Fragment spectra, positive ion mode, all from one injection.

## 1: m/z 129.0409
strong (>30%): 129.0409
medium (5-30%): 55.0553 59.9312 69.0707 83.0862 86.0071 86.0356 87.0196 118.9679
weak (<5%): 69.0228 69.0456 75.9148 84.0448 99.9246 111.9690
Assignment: [M+H]+ of C3H4N4O2; a weak lead is Terbuthylazine-TP MT24 (LM1), Nc1nc(O)nc(O)n1 or something close to it. Observed at 31.1 min.

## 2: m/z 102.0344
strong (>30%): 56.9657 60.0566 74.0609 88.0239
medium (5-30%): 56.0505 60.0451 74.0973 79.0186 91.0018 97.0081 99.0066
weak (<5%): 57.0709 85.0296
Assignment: Not annotated. Observed at 31.2 min.

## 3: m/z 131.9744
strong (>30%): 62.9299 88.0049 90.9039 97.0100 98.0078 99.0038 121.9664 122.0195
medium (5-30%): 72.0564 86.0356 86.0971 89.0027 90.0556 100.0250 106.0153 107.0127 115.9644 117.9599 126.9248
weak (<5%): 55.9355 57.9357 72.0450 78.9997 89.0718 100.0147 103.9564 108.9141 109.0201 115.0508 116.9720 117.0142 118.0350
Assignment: Not annotated. Observed at 31.3 min.

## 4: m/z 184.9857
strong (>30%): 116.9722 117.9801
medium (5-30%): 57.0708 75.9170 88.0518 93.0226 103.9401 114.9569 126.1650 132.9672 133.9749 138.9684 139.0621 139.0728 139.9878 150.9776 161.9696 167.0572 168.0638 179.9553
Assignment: Reads as inorganic or metal-containing ion. Confidence 0.65. Observed at 31.3 min.

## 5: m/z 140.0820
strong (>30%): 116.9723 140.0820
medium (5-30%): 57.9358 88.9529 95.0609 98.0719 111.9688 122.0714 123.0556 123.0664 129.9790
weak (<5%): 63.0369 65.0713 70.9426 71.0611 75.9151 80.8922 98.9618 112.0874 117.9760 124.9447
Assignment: Likely formula C6H9N3O ([M+H]+, ion C6H10N3O+). Observed at 31.3 min.

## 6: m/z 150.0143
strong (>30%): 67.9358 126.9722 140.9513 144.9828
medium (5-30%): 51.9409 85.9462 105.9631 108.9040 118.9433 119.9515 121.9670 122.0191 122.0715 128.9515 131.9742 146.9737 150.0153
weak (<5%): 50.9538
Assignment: Reads as inorganic or metal-containing ion. Confidence 0.80. Observed at 31.3 min.

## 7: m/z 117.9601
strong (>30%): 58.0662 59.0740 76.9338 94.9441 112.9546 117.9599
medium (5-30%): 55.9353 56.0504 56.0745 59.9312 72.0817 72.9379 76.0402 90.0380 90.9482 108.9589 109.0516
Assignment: Reads as inorganic or metal-containing ion. Confidence 0.80. Observed at 31.3 min.

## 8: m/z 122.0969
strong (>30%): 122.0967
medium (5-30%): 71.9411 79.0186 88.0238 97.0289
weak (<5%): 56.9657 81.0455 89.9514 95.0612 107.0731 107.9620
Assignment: Not annotated. Observed at 31.3 min.

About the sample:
Mass spectrometer: Q Exactive
Method: iterative inclusion list acquisition
Run type: blank
Data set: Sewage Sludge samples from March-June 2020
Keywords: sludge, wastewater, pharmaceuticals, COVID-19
